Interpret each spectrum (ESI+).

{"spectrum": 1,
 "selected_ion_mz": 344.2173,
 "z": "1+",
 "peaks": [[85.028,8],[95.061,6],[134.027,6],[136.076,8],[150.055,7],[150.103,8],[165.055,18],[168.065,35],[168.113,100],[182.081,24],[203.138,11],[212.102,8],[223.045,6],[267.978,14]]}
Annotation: Fragments with one fitting formula: 168.113 C8H14N3O+, 168.065 C8H10NO3+, 136.076 C8H10NO+, 95.061 C5H7N2+, 85.028 C4H5O2+. Retention 2.7 min.

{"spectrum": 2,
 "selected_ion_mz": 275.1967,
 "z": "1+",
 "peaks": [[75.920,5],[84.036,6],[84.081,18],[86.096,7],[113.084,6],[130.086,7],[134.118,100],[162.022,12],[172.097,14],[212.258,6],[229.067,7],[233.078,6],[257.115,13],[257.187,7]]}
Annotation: Likely formula C13H26N2O4 ([M+H]+, ion C13H27N2O4+). Retention 2.7 min.
Annotated peaks: m/z 84.081 C5H10N+ (loss of C8H17NO4) | m/z 86.096 C5H12N+ (loss of C8H15NO4) | m/z 130.086 C6H12NO2+ (loss of C7H15NO2) | m/z 134.118 C6H16NO2+ (loss of C7H11NO2) | m/z 172.097 C8H14NO3+ (loss of C5H13NO)

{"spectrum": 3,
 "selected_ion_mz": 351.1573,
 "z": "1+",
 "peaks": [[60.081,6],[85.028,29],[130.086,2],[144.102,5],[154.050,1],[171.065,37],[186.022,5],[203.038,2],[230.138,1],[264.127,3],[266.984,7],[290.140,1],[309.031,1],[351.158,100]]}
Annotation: Tentative composition C14H27N2O6S+. Retention 2.7 min.
Structure candidates for C14H26N2O6S [M+H]+, most likely first: CC(CC(=O)OC(CC(=O)[O-])C[N+](C)(C)C)SCC(N)C(=O)O (in silico): 0.12 | other: 0.88
Annotated peaks: m/z 60.081 C3H10N+ | m/z 85.028 C4H5O2+ | m/z 130.086 C6H12NO2+ | m/z 144.102 C7H14NO2+ | m/z 171.065 C8H11O4+ (loss of C6H16N2O2S) | m/z 186.022 C7H8NO3S+ (loss of C7H19NO3) | m/z 264.127 C11H22NO4S+ (loss of C3H5NO2) | m/z 351.158 C14H27N2O6S+ (precursor)

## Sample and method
Sample origin: Homo sapiens
Treatment: nonsmokers
Material: urine
Method: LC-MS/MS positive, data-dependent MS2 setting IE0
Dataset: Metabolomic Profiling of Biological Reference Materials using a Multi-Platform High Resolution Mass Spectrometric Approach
